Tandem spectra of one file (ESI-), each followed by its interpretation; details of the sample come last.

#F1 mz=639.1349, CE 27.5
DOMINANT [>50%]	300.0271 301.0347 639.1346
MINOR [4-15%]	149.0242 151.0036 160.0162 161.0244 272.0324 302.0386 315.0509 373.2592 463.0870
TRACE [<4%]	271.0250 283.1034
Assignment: [M-H]- of C31H28O15; a weak lead is Quercetin-3-O-(6"-feruloyl)-.beta.-galactopyranoside, COc1cc(C=CC(=O)OCC2OC(Oc3c(-c4ccc(O)c(O)c4)oc4cc(O)cc(O)c4c3=O)C(O)C(O)C2O)ccc1O or something close to it.
Structure candidates for C31H28O15 [M-H]-, most likely first: Quercetin-3-O-(6"-feruloyl)-.beta.-galactopyranoside, COc1cc(C=CC(=O)OCC2OC(Oc3c(-c4ccc(O)c(O)c4)oc4cc(O)cc(O)c4c3=O)C(O)C(O)C2O)ccc1O: 0.38 | COc1ccc(C=CC(=O)OCC2OC(Oc3c(-c4ccc(O)c(O)c4)oc4cc(O)cc(O)c4c3=O)C(O)C(O)C2O)cc1O (in silico): 0.03 | not listed: 0.59
Annotated peaks: 149.0242 C8H5O3- | 161.0244 C9H5O3- | 300.0271 C15H8O7-• | 301.0347 C15H9O7- | 315.0509 C16H11O7- | 463.0870 C21H19O12- | 639.1346 precursor

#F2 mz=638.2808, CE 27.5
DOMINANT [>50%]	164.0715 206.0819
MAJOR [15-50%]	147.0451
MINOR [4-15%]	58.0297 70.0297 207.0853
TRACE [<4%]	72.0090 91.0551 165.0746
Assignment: Ion formula probably C31H44NO13-.
Annotated peaks: 58.0297 C2H4NO- | 70.0297 C3H4NO- | 147.0451 C9H7O2- | 164.0715 C9H10NO2- | 206.0819 C11H12NO3-

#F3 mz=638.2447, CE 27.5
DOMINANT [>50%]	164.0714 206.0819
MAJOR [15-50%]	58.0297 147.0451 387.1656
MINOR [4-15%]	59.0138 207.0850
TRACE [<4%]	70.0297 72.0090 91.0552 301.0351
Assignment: Ion formula probably C30H40NO14-.
Annotated peaks: 58.0297 C2H4NO- | 59.0138 C2H3O2- | 147.0451 C9H7O2- | 164.0714 C9H10NO2- | 206.0819 C11H12NO3- | 387.1656 C18H27O9-

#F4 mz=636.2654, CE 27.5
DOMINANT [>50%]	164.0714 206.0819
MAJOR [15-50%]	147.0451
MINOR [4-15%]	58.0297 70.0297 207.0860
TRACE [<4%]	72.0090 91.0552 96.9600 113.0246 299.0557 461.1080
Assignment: Candidate ion formulas, none certain: C31H42NO13- (score 0.64, explains 90%). The first would be C31H43NO13 as [M-H]-. Under C31H42NO13-: fragments: 206.0819 C11H12NO3-, 164.0714 C9H10NO2-, 147.0451 C9H7O2-, 70.0297 C3H4NO-, 58.0297 C2H4NO-.

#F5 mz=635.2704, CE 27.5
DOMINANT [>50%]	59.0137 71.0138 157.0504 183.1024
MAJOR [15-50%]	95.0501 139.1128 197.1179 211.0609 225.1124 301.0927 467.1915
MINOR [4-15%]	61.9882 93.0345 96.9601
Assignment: Ion formula probably C32H43O13-.
Annotated peaks: 59.0137 C2H3O2- | 71.0138 C3H3O2- | 93.0345 C6H5O- | 95.0501 C6H7O- | 139.1128 C9H15O- | 157.0504 C7H9O4- | 183.1024 C10H15O3- | 197.1179 C11H17O3- | 211.0609 C10H11O5- | 301.0927 C13H17O8- | 467.1915 C23H31O10-

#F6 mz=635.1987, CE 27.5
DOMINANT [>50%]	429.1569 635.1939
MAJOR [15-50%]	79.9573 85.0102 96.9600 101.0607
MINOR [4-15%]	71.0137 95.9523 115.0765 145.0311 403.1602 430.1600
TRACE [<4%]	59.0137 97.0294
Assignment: By mass alone: 115.0765 C6H11O2-, 71.0137 C3H3O2-.

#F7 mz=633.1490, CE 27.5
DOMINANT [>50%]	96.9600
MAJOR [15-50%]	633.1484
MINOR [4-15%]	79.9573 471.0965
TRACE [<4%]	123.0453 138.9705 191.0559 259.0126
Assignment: Ion C26H33O16S-, likely [M-H]- of C26H34O16S; structure open.
Annotated peaks: 96.9600 HO4S- | 471.0965 C20H23O11S- | 633.1484 precursor

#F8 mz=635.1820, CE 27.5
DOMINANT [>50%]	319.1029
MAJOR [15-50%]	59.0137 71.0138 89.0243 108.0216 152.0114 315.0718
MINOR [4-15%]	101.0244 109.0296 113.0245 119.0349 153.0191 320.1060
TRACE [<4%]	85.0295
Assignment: Ion formula probably C26H35O18-.
Annotated peaks: 59.0137 C2H3O2- | 71.0138 C3H3O2- | 89.0243 C3H5O3- | 101.0244 C4H5O3- | 108.0216 C6H4O2-• | 109.0296 C6H5O2- | 113.0245 C5H5O3- | 119.0349 C4H7O4- | 152.0114 C7H4O4-• | 153.0191 C7H5O4- | 315.0718 C13H15O9- | 319.1029 C13H19O9-

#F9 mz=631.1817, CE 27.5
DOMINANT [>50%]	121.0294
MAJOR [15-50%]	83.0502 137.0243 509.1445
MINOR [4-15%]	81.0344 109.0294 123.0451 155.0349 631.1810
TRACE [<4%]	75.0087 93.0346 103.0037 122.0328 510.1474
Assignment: Ion formula probably C34H31O12-.
Annotated peaks: 81.0344 C5H5O- | 83.0502 C5H7O- | 109.0294 C6H5O2- | 121.0294 C7H5O2- | 123.0451 C7H7O2- | 137.0243 C7H5O3- | 155.0349 C7H7O4- | 509.1445 C27H25O10- | 631.1810 precursor

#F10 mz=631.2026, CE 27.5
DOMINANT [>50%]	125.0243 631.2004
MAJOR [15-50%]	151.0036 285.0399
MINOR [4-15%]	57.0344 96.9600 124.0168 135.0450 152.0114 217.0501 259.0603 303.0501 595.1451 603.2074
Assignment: Candidate ion formulas, none certain: C24H40O17P- (score 0.36, explains 90%). Precursor loses CO to 603.2074. By mass alone: 57.0344 C3H5O-.

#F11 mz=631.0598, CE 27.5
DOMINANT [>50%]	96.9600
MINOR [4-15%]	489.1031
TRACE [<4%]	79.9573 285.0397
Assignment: Reads as inorganic or metal-containing ion.

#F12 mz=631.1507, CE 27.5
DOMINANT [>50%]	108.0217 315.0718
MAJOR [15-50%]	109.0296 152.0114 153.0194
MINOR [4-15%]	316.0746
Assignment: The ion at 315.0718 would be the monomer if this is a proton-bound dimer. Candidate ion formulas, none certain: C26H31O18- (score 0.89, explains 97%); C20H32N4O17P- (score 0.08, explains 100%). The first would be C26H32O18 as [M-H]-. Under C26H31O18-: peaks explained: 315.0718 C13H15O9-, 153.0194 C7H5O4-, 109.0296 C6H5O2-.

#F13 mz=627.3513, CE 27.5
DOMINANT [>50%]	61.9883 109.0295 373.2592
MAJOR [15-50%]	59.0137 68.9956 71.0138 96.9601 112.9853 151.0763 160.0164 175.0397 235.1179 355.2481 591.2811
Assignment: By mass alone: 71.0138 C3H3O2-, 59.0137 C2H3O2-.

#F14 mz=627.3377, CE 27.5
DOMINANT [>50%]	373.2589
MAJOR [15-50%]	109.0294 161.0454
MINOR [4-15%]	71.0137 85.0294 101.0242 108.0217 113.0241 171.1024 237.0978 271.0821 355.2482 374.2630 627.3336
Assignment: Ion C32H51O12-, likely [M-H]- of C32H52O12; structure open.
Annotated peaks: 71.0137 C3H3O2- | 85.0294 C4H5O2- | 101.0242 C4H5O3- | 108.0217 C6H4O2-• | 109.0294 C6H5O2- | 113.0241 C5H5O3- | 161.0454 C6H9O5- | 171.1024 C9H15O3- | 237.0978 C9H17O7- | 271.0821 C12H15O7- | 355.2482 C20H35O5- | 373.2589 C20H37O6- | 627.3336 precursor

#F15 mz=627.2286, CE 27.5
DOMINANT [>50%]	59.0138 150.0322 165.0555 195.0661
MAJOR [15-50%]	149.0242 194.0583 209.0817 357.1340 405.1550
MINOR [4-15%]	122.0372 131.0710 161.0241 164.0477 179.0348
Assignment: [M+CH3COO]- of C27H36O13; a weak lead is Citrusin B, COc1cc(C(O)C(CO)Oc2c(OC)cc(C=CCO)cc2OC)ccc1OC1OC(CO)C(O)C(O)C1O or something close to it. Class: Lignan glycosides.
Structure candidates for C27H36O13 [M+CH3COO]-, most likely first: Citrusin B, COc1cc(C(O)C(CO)Oc2c(OC)cc(C=CCO)cc2OC)ccc1OC1OC(CO)C(O)C(O)C1O: 0.38 | not listed: 0.62
Annotated peaks: 59.0138 C2H3O2- | 131.0710 C6H11O3- | 149.0242 C8H5O3- | 150.0322 C8H6O3-• | 161.0241 C9H5O3- | 165.0555 C9H9O3- | 179.0348 C9H7O4- | 194.0583 C10H10O4-• | 195.0661 C10H11O4- | 209.0817 C11H13O4- | 357.1340 C20H21O6- | 405.1550 C21H25O8-

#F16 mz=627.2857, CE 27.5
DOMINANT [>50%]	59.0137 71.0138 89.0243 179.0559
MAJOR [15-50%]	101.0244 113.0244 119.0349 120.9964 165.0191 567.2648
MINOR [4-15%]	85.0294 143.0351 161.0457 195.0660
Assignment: Ion C27H47O16-, likely [M+CH3COO]- of C25H44O14; structure open.
Annotated peaks: 59.0137 C2H3O2- | 71.0138 C3H3O2- | 85.0294 C4H5O2- | 89.0243 C3H5O3- | 101.0244 C4H5O3- | 113.0244 C5H5O3- | 119.0349 C4H7O4- | 143.0351 C6H7O4- | 161.0457 C6H9O5- | 165.0191 C8H5O4- | 179.0559 C6H11O6- | 195.0660 C10H11O4- | 567.2648 C25H43O14- loss of C2H4O2

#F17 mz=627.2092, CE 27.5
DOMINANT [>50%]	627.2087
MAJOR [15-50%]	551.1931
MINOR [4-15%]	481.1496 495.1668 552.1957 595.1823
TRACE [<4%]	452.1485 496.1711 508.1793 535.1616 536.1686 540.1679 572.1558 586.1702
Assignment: Precursor loses CH4O to 595.1823, C5H8O4 to 495.1668.

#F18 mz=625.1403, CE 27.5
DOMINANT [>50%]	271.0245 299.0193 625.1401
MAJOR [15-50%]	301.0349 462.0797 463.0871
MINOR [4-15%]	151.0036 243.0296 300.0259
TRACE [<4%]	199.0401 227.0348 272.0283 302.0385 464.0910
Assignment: [M-H]- of C27H30O17; a weak lead is q-Gal-glu, O=c1c(OC2OC(CO)C(O)C(O)C2O)c(-c2ccc(O)c(O)c2)oc2cc(OC3OC(CO)C(O)C(O)C3O)cc(O)c12 or something close to it. Class: Flavonoids.
Structure candidates for C27H30O17 [M-H]-, most likely first: q-Gal-glu, O=c1c(OC2OC(CO)C(O)C(O)C2O)c(-c2ccc(O)c(O)c2)oc2cc(OC3OC(CO)C(O)C(O)C3O)cc(O)c12: 0.65 | COC1OC(Oc2cc(O)c3c(=O)c(OC4OC(CO)C(O)C(O)C4O)c(-c4ccc(O)c(O)c4)oc3c2)C(O)C(O)C1O: 0.04 | not listed: 0.31
Annotated peaks: 243.0296 C13H7O5- | 301.0349 C15H9O7- | 462.0797 C21H18O12-• | 463.0871 C21H19O12- | 625.1401 precursor

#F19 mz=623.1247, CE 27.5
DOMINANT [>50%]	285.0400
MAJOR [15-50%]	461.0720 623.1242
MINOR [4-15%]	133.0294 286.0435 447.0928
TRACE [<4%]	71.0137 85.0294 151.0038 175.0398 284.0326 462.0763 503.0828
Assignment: [M-H]- of C27H28O17; a weak lead is Luteolin 7-glucuronide-3'-glucoside, O=C(O)C1OC(Oc2cc(O)c3c(=O)cc(-c4ccc(O)c(OC5OC(CO)C(O)C(O)C5O)c4)oc3c2)C(O)C(O)C1O or something close to it.
Structure candidates for C27H28O17 [M-H]-, most likely first: Luteolin 4'-glucoside 7-galacturonide, O=C(O)C1OC(Oc2cc(O)c3c(=O)cc(-c4ccc(OC5OC(CO)C(O)C(O)C5O)c(O)c4)oc3c2)C(O)C(O)C1O: 0.30 | O=C(O)C1OC(Oc2cc(-c3cc(=O)c4c(O)cc(OC5OC(CO)C(O)C(O)C5O)cc4o3)ccc2O)C(O)C(O)C1O: 0.14 | Luteolin 7-glucuronide-3'-glucoside, O=C(O)C1OC(Oc2cc(O)c3c(=O)cc(-c4ccc(O)c(OC5OC(CO)C(O)C(O)C5O)c4)oc3c2)C(O)C(O)C1O: 0.09 | not listed: 0.47
Annotated peaks: 133.0294 C8H5O2- | 285.0400 C15H9O6- | 447.0928 C21H19O11- | 461.0720 C21H17O12- | 623.1242 precursor

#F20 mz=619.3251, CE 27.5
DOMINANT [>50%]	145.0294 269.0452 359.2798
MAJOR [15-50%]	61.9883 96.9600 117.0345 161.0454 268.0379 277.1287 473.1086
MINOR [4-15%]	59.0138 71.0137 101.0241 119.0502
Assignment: By mass alone: 101.0241 C4H5O3-, 71.0137 C3H3O2-, 59.0138 C2H3O2-.

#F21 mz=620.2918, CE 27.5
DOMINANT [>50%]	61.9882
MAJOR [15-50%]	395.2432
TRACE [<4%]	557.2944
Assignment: Candidate ion formulas, none certain: C32H46NO9S- (score 0.13, explains 100%).

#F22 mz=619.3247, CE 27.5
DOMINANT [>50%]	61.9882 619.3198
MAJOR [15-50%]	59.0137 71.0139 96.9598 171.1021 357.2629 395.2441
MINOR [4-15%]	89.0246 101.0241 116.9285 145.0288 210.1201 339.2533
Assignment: By mass alone: 101.0241 C4H5O3-, 89.0246 C3H5O3-, 71.0139 C3H3O2-, 59.0137 C2H3O2-.

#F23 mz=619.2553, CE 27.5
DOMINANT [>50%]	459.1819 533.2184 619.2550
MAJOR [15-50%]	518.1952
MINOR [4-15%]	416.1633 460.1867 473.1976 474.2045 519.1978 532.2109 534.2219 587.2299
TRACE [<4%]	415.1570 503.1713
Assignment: Candidate ion formulas, none certain: C27H43N2O12S- (score 0.13, explains 100%). Precursor loses C6H10O4 to 473.1976.

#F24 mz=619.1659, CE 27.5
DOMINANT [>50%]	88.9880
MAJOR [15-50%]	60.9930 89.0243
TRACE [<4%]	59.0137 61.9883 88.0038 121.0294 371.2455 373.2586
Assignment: Ion formula probably C29H31O15-.
Annotated peaks: 60.9930 CHO3- | 88.9880 C2HO4- | 89.0243 C3H5O3-

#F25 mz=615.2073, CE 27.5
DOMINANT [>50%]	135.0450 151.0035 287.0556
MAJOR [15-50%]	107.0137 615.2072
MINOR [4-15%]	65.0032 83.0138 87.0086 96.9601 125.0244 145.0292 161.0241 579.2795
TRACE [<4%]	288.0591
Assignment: Candidate ion formulas, none certain: C31H35O13- (score 0.76, explains 85%). The first would be C31H36O13 as [M-H]-. Under C31H35O13-: peaks explained: 287.0556 C15H11O6-, 161.0241 C9H5O3-, 145.0292 C9H5O2-, 135.0450 C8H7O2-, 125.0244 C6H5O3-, 87.0086 C3H3O3-, 83.0138 C4H3O2-, 65.0032 C4HO-.

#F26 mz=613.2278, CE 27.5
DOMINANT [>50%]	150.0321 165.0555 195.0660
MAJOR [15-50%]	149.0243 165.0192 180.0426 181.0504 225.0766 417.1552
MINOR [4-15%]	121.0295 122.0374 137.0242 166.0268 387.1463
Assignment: [M-H]- of C32H38O12; a weak lead is buddlenol C, COc1cc(C(O)C(CO)Oc2c(OC)cc(C3OCC4C(c5cc(OC)c(O)c(OC)c5)OCC34)cc2OC)ccc1O or something close to it.
Structure candidates for C32H38O12 [M-H]-, most likely first: buddlenol C, COc1cc(C(O)C(CO)Oc2c(OC)cc(C3OCC4C(c5cc(OC)c(O)c(OC)c5)OCC34)cc2OC)ccc1O: 0.38 | COc1cc(OC(CO)C(O)c2cc(OC)c(O)c(OC)c2)ccc1C1OCC2C(c3cc(OC)c(O)c(OC)c3)OCC12: 0.03 | not listed: 0.59
Annotated peaks: 121.0295 C7H5O2- | 122.0374 C7H6O2-• | 137.0242 C7H5O3- | 149.0243 C8H5O3- | 150.0321 C8H6O3-• | 165.0192 C8H5O4- | 165.0555 C9H9O3- | 180.0426 C9H8O4-• | 181.0504 C9H9O4- | 195.0660 C10H11O4- | 225.0766 C11H13O5- | 387.1463 C21H23O7- | 417.1552 C22H25O8-

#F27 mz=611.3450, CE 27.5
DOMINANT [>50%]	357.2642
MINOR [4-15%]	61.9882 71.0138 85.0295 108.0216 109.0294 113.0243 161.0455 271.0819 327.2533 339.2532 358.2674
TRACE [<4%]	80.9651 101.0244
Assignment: Ion formula probably C32H51O11-.
Annotated peaks: 71.0138 C3H3O2- | 85.0295 C4H5O2- | 108.0216 C6H4O2-• | 109.0294 C6H5O2- | 113.0243 C5H5O3- | 161.0455 C6H9O5- | 271.0819 C12H15O7- | 327.2533 C19H35O4- | 339.2532 C20H35O4- | 357.2642 C20H37O5-

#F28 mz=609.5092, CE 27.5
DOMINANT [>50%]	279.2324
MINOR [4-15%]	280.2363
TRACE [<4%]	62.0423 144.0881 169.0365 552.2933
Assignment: Ion formula probably C37H69O6-.
Annotated peaks: 279.2324 C18H31O2-

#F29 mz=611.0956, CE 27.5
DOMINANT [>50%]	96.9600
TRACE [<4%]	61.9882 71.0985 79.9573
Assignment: Reads as inorganic or metal-containing ion.

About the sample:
Species named by the depositors: Salix chienii
Instrument: Q Exactive
Data set: Reference metabolome of Salix chienii, several tissues, redundant spectra removed
